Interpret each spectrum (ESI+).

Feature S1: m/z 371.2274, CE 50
intense, >40%: 89.060 [C4H9O2+ from *CCOCCO]
faint, <10%: 367.743, 247.028, 225.043, 217.071, 213.006, 212.987, 196.975, 195.061, 193.045, 189.043, 171.004, 151.034, 137.059 [C8H9O2+], 131.008, 107.008, 100.076, 87.044 [C4H7O2+], 84.960, 81.070 [C6H9+], 71.930, 56.965
-> Likely Octaethylene glycol, OCCOCCOCCOCCOCCOCCOCCOCCO (C16H34O9, [M+H]+). Likely class: Organooxygen compounds. This scan alone may not settle the call. (p = 0.75).
Candidates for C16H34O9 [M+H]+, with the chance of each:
Octaethylene glycol, OCCOCCOCCOCCOCCOCCOCCOCCO: 75%
not listed: 25%

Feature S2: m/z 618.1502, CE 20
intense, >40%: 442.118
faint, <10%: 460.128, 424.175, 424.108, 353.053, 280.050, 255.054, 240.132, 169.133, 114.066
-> Precursor loses C6H8O6 to 442.118. Low-mass fragments fit 114.066 C4H8N3O+. No formula scored well. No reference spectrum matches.

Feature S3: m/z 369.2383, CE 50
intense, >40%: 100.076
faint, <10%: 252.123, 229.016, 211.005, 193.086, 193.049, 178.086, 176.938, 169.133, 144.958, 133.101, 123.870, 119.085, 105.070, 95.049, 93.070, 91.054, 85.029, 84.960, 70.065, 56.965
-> Low-mass fragments fit 100.076 C5H10NO+. Candidate ion formulas, none certain: C19H33N2O5+ 0.33. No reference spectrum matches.

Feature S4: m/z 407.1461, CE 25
intense, >40%: 231.113 [C13H15N2O2+ loss of C6H8O6]
moderate, 10-40%: 407.147 [C19H23N2O8+ (precursor)]
faint, <10%: 379.087, 291.071, 267.120, 249.109 [C9H17N2O6+ loss of C10H6O2], 231.064, 203.974, 191.071, 178.228, 141.018, 137.071, 121.076 [C7H9N2+], 85.029
-> Best ion formula, uncertain: C19H23N2O8+. (p = 0.51).

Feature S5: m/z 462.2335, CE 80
intense, >40%: 85.029 [C4H5O2+]
moderate, 10-40%: 221.049, 219.033
faint, <10%: 317.047, 237.043, 235.064, 233.048, 207.033, 203.038, 201.022, 187.027, 183.033, 169.017, 165.022, 144.102 [C7H14NO2+], 97.028 [C5H5O2+], 84.081 [C5H10N+], 73.028 [C3H5O2+], 71.013 [C3H3O2+], 57.033 [C3H5O+], 56.965, 55.054 [C4H7+]
-> Best ion formula, uncertain: C21H36NO10+. (p = 0.57).

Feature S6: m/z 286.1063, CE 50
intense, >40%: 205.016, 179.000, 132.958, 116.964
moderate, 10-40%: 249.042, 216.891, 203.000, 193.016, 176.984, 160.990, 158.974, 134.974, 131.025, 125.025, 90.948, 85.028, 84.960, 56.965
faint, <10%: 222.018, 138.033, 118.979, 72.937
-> Likely iron adduct ion: FeC7H24N3O5+. (p = 0.73).

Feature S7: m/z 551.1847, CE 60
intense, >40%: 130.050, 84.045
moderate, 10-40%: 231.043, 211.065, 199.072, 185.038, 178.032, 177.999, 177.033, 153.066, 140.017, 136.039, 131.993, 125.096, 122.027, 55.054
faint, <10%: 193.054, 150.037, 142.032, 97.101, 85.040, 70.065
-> Low-mass fragments fit 153.066 C7H9N2O2+, 130.050 C5H8NO3+, 125.096 C8H13O+, 97.101 C7H13+, 85.040 C3H5N2O+, 84.045 C4H6NO+, 70.065 C4H8N+, 55.054 C4H7+. Possible markers: 84.045 (glutamate or glutamine fragment). No formula scored well. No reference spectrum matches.

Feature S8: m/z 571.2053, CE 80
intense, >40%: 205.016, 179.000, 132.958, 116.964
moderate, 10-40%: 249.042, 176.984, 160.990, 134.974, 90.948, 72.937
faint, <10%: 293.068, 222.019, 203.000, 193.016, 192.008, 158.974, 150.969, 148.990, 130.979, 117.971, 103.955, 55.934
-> Candidate ion formulas, none certain: C21H42NaO12P2+ 0.12. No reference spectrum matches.

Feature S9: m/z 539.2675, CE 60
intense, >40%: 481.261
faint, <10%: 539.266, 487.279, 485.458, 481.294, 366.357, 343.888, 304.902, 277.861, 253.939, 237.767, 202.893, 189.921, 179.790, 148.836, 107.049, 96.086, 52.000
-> Low-mass fragments fit 107.049 C7H7O+. Candidate ion formulas, none certain: C30H40N2O5P+ 0.09. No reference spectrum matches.

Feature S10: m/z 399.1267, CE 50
intense, >40%: 125.071 [C6H9N2O+]
moderate, 10-40%: 195.077 [C9H11N2O3+], 153.066 [C7H9N2O2+]
faint, <10%: 231.054, 223.094 [C10H16NaO4+ loss of C7H4N4O2], 213.043, 181.086, 170.060, 162.992, 159.092, 144.981, 130.065 [C9H8N+], 70.065
-> Tentatively Riboflavin, Cc1cc2nc3c(=O)[nH]c(=O)nc-3n(CC(O)C(O)C(O)CO)c2cc1C (C17H20N4O6, [M+Na]+). Another ion of the same compound would help confirm this. (p = 0.63).

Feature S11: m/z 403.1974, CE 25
intense, >40%: 209.154 [C13H21O2+ loss of C6H10O7]
moderate, 10-40%: 375.085, 227.126, 191.144 [C13H19O+], 149.096 [C10H13O+], 125.096 [C8H13O+]
faint, <10%: 359.168, 357.074, 331.094, 266.954, 250.787, 237.135, 227.165 [C13H23O3+ loss of C6H8O6], 227.082, 209.117 [C12H17O3+ loss of C7H14O6], 191.107 [C12H15O2+], 178.226, 173.132 [C13H17+], 163.149 [C12H19+], 153.092 [C9H13O2+], 147.117 [C11H15+], 134.097
-> C19H31O9+; most likely C19H30O9 as [M+H]+. No structure assigned. (p = 0.85).

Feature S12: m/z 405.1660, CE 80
intense, >40%: 122.084 [C7H10N2+•]
moderate, 10-40%: 123.092 [C7H11N2+], 121.076 [C7H9N2+], 107.049 [C7H7O+]
faint, <10%: 363.382, 301.189, 229.134 [C14H17N2O+ loss of C6H8O6], 190.935, 178.226, 169.170, 154.913, 148.943, 135.091 [C8H11N2+], 108.027, 95.049 [C6H7O+], 93.070, 91.054 [C7H7+], 84.960, 82.065, 80.049, 56.965, 55.018
-> Best ion formula, uncertain: C20H25N2O7+. (p = 0.65).

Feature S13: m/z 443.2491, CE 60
intense, >40%: 73.029 [C3H5O2+]
moderate, 10-40%: 89.060 [C4H9O2+]
faint, <10%: 428.957, 352.330, 320.676, 261.919, 224.912, 178.226, 151.076, 137.060, 134.967, 91.054, 87.044, 84.081, 70.065, 63.005, 56.965
-> C19H39O11+; most likely C19H38O11 as [M+H]+. No structure assigned. This scan alone may not settle the call. (p = 0.71).
Candidates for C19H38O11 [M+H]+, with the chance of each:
O=COCCOCCOCCOCCOCCOCCOCCOCCOCCO (in silico): 12%
O=C(O)CCOCCOCCOCCOCCOCCOCCOCCOCCO: 4%
not listed: 84%

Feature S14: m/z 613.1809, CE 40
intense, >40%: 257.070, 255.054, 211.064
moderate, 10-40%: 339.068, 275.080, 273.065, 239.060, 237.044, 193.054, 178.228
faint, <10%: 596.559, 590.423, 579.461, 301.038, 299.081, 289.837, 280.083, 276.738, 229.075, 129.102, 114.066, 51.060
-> Low-mass fragments fit 129.102 C6H13N2O+, 114.066 C4H8N3O+. No formula scored well. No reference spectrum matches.

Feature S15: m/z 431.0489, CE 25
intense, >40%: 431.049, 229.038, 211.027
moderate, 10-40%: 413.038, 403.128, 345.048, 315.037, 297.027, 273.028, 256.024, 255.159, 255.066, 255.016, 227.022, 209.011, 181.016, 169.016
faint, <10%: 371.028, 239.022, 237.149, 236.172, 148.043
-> Precursor loses H2O to 413.038, C3H2O3 to 345.048, C6H8O6 to 255.016. Candidate ion formulas, none certain: C16H16ClN2O10+ 0.10. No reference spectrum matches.

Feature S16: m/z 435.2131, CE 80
intense, >40%: 81.045 [C4H5N2+]
faint, <10%: 308.906, 291.823, 203.118 [C12H15N2O+], 201.102, 199.125, 178.871, 178.228, 155.116, 142.980, 135.081, 91.054, 85.029, 84.960, 82.053, 76.065, 57.070, 56.965, 55.054
-> C22H31N2O7+; most likely C22H30N2O7 as [M+H]+. No structure assigned. (p = 0.74).
Candidates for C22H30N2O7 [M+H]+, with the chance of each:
Cc1cc(C(C)(C)C)c(O)c(C)c1Cc1nccn1C1OC(C(=O)O)C(O)C(O)C1O (in silico): 14%
not listed: 86%

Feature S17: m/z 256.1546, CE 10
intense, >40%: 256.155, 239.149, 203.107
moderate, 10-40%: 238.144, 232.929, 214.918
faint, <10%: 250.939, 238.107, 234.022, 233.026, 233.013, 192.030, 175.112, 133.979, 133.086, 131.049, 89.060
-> Best ion formula, uncertain: C13H22NO4+. This spectrum alone may not be enough to confirm it.

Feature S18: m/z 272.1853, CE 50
intense, >40%: 85.029 [C4H5O2+ loss of C10H21NO2]
moderate, 10-40%: 192.911, 84.960
faint, <10%: 214.158, 210.921, 194.096, 192.930, 182.926, 178.225, 176.897, 174.900, 164.916, 132.958, 120.981, 111.080 [C7H11O+ loss of C7H15NO3], 102.970, 91.054, 83.085, 81.070, 57.033, 56.965, 55.054
-> Tentatively the lipid CAR 7:1 (C14H26NO4, [M]+). (p = 0.57).

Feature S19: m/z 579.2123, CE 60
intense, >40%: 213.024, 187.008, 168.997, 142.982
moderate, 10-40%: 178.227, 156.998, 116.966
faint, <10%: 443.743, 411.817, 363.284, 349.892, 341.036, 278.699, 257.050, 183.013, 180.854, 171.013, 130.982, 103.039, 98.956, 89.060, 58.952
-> Low-mass fragments fit 103.039 C4H7O3+, 89.060 C4H9O2+. No formula scored well. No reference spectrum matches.

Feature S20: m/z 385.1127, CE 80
intense, >40%: 95.049 [C6H7O+]
faint, <10%: 190.934, 117.070, 105.070, 95.013, 91.054, 84.960, 79.054, 67.054 [C5H7+], 65.039, 56.965
-> Best ion formula, uncertain: C17H21O10+. (p = 0.81).

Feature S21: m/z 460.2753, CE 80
intense, >40%: 73.029 [C3H5O2+]
faint, <10%: 160.052, 124.076, 96.081, 89.060 [C4H9O2+], 69.057, 56.965
-> Best ion formula, uncertain: C19H42NO11+. Another ion of the same compound would help confirm this. (p = 0.75).

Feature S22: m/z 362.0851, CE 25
intense, >40%: 186.053 [C9H9NNaO2+ loss of C6H8O6]
moderate, 10-40%: 199.022 [C6H8NaO6+ loss of C9H9NO2]
faint, <10%: 362.085 [C15H17NNaO8+ (precursor)], 339.016, 312.957, 303.805, 243.124, 239.128, 220.020, 204.064 [C9H11NNaO3+ loss of C6H6O5], 201.113, 165.092, 94.109, 85.029, 63.012
-> C15H17NNaO8+; most likely C15H17NO8 as [M+Na]+. No structure assigned. Likely class: Organooxygen compounds. (p = 0.76).
Candidates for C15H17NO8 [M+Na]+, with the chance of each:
6-Hydroxy-5-methoxyindole glucuronide, COc1cc2cc[nH]c2cc1OC1OC(C(=O)O)C(O)C(O)C1O: 7%
5-Hydroxy-6-methoxyindole glucuronide, COc1cc2[nH]ccc2cc1OC1OC(C(=O)O)C(O)C(O)C1O: 3%
not listed: 90%

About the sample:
Study organism: Homo sapiens
Data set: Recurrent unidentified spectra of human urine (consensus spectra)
